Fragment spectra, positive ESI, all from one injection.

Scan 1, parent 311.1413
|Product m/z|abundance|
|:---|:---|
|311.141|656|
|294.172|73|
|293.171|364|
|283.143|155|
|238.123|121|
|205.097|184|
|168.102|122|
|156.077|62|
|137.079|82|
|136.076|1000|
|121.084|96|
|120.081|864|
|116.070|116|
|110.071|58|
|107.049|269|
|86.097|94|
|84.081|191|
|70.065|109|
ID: Small ions: 120.081 C8H10N+, 116.070 C5H10NO2+, 110.071 C5H8N3+, 86.097 C5H12N+, 84.081 C5H10N+, 70.065 C4H8N+. Commonly read as 120.081 (phenylalanine immonium), 84.081 (lysine or pipecolate immonium), though other structures fit. No confident formula. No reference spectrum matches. RT = 2.5 min

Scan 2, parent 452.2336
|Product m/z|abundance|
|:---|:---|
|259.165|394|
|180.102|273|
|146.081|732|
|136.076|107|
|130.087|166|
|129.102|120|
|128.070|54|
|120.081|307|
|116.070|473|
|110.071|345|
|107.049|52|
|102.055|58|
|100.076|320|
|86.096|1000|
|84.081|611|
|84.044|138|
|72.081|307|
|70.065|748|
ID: Small ions: 146.081 C6H12NO3+, 120.081 C8H10N+, 116.070 C5H10NO2+, 102.055 C4H8NO2+, 86.096 C5H12N+, 84.081 C5H10N+, 84.044 C4H6NO+, 72.081 C4H10N+, 70.065 C4H8N+. Commonly read as 120.081 (phenylalanine immonium), 86.096 (leucine or isoleucine immonium), 84.081 (lysine or pipecolate immonium), though other structures fit. No confident formula. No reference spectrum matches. RT = 2.5 min

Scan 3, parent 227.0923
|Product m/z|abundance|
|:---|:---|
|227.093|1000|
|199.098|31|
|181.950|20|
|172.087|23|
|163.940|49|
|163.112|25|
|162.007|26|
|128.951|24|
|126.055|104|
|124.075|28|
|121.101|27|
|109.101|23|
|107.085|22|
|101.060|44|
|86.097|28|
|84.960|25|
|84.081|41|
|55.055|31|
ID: Neutral losses: CO to 199.098. Small ions: 121.101 C9H13+, 109.101 C8H13+, 107.085 C8H11+, 84.081 C5H10N+, 55.055 C4H7+. Commonly read as 84.081 (lysine or pipecolate immonium), though other structures fit. No confident formula. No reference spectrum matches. RT = 2.6 min

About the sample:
Sample origin: Mus musculus
Instrument: Q Exactive
Study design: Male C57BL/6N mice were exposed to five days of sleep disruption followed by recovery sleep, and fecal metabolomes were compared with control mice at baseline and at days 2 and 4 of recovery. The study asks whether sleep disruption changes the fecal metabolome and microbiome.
Strain: C57BL/6N
Material: feces
Method: C18 UHPLC, Q Exactive, positive mode
Data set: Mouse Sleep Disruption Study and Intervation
Keywords: Sleep Disruption
